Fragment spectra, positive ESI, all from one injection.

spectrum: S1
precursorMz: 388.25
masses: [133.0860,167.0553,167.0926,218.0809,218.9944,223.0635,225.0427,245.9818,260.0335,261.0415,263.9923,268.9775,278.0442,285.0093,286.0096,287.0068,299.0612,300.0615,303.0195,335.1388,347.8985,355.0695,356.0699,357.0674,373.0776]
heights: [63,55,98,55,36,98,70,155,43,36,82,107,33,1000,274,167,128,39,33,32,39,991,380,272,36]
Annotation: Reads as siloxane background ion. Observed at 5.7 min.

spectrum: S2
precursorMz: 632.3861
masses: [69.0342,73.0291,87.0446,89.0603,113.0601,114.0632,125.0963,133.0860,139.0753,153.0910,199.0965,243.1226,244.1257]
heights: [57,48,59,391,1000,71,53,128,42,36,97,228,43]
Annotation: Fragments with one fitting formula: 125.0963 C8H13O+, 113.0601 C6H9O2+, 89.0603 C4H9O2+, 87.0446 C4H7O2+, 69.0342 C4H5O+. Possible markers: 89.0603 (polyethylene glycol unit). Observed at 5.7 min.

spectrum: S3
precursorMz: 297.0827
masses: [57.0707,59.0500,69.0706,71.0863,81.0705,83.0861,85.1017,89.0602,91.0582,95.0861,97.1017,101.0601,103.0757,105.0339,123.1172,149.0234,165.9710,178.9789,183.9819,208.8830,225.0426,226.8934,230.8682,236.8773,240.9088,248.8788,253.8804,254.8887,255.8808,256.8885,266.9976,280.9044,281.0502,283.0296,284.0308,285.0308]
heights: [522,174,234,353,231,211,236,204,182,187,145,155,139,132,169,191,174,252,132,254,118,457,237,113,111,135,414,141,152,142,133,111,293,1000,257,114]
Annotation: Likely iron adduct ion: FeC16H19NO+. A better scan would help confirm this. Observed at 5.8 min.

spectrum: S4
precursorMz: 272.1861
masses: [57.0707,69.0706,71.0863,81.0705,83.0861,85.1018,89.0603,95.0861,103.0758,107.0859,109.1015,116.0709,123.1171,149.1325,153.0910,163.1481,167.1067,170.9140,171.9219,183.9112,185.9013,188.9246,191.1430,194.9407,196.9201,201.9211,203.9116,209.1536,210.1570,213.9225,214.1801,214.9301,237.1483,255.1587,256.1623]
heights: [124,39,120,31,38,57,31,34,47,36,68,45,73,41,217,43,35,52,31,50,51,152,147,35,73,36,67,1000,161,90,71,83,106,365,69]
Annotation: Fragments with one fitting formula: 123.1171 C9H15+, 109.1015 C8H13+, 85.1018 C6H13+, 71.0863 C5H11+, 57.0707 C4H9+. Observed at 5.8 min.

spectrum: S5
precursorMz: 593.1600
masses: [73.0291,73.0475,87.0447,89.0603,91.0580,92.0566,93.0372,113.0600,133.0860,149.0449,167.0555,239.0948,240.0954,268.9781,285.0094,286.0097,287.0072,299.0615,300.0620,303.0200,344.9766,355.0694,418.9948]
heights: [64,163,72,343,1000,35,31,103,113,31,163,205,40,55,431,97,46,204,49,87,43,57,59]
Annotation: Fragments with one fitting formula: 113.0600 C6H9O2+, 89.0603 C4H9O2+, 87.0447 C4H7O2+, 73.0291 C3H5O2+. Possible markers: 89.0603 (polyethylene glycol unit). Observed at 5.8 min.

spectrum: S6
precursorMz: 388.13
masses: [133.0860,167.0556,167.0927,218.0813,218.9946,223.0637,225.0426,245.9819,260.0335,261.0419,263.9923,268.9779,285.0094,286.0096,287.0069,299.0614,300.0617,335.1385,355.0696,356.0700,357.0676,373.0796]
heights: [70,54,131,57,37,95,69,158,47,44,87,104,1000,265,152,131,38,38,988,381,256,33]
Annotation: Reads as siloxane background ion. Observed at 5.7 min.

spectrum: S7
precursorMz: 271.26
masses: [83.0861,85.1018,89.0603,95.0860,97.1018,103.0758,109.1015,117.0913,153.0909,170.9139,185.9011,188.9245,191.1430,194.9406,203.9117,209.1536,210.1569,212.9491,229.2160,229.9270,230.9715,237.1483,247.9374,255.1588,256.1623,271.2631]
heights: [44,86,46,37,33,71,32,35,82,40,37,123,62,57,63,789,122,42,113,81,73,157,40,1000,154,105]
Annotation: No annotation. Observed at 5.7 min.

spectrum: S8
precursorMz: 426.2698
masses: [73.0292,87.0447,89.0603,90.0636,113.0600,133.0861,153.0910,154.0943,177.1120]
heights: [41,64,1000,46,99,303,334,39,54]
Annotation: Fragments with one fitting formula: 113.0600 C6H9O2+, 89.0603 C4H9O2+, 87.0447 C4H7O2+. Possible markers: 89.0603 (polyethylene glycol unit). Observed at 5.7 min.

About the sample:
Organism: Theonella swinhoei
Acquired on: Q Exactive
Preparation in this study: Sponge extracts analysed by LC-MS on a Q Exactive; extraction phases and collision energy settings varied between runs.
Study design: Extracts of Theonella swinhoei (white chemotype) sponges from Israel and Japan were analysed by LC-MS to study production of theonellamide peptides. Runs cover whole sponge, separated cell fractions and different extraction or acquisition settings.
Data set: Theonella swinhoei (white chemotype)
